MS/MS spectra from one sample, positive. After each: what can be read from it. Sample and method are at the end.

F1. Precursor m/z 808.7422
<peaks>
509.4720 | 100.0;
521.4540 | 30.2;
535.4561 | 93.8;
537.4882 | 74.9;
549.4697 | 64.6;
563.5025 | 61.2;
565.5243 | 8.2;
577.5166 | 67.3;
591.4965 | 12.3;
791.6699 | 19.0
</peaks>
Composition C50H98NO6+; not identified further. RT = 27.5 min

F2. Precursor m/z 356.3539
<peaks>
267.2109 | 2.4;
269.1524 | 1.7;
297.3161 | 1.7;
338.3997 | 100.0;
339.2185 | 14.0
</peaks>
Composition C22H46NO2+; not identified further. Some main peaks are unassigned, so the spectrum may be mixed. RT = 27.5 min

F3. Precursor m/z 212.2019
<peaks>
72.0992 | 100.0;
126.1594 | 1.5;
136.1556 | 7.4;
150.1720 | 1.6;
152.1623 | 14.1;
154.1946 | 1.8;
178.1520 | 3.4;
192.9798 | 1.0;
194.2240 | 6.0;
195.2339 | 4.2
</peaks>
Best ion formula, uncertain: C13H26NO+. Some main peaks are unassigned, so the spectrum may be mixed. RT = 27.5 min

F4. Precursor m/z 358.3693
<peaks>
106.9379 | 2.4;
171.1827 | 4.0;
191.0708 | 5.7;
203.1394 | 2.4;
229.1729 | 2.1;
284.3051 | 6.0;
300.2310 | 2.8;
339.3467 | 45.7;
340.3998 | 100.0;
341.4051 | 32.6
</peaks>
Best ion formula, uncertain: C22H48NO2+. RT = 27.5 min

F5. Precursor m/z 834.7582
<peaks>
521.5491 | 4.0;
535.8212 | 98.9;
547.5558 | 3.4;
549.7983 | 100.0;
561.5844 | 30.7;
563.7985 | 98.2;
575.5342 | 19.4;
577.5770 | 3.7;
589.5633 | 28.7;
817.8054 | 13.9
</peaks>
Best ion formula, uncertain: C52H100NO6+. Some main peaks are unassigned, so the spectrum may be mixed. RT = 27.5 min

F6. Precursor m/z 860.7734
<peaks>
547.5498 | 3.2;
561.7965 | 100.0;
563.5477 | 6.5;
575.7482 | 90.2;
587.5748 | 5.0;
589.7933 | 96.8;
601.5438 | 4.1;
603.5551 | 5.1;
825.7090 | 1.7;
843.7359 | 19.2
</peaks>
Best ion formula, uncertain: C54H102NO6+. Some main peaks are unassigned, so the spectrum may be mixed. RT = 27.6 min

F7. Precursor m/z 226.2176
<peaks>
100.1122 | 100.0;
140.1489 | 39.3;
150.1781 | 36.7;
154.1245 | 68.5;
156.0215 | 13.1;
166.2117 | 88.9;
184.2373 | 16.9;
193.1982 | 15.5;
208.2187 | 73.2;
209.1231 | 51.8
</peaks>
Best ion formula, uncertain: C14H28NO+. Some main peaks are unassigned, so the spectrum may be mixed. RT = 27.6 min

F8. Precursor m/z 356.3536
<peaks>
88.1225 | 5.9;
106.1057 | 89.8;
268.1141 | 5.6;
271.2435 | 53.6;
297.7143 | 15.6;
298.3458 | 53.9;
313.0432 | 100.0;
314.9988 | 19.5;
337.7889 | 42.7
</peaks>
Composition C22H46NO2+; not identified further. Some main peaks are unassigned, so the spectrum may be mixed. RT = 27.6 min

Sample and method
Sample origin: Homo sapiens
Instrument: LTQ Orbitrap Velos
Treatment: viral protein orf7b plasmid
Material: cells
Time: 48 h
Strain: HEK293T
Study: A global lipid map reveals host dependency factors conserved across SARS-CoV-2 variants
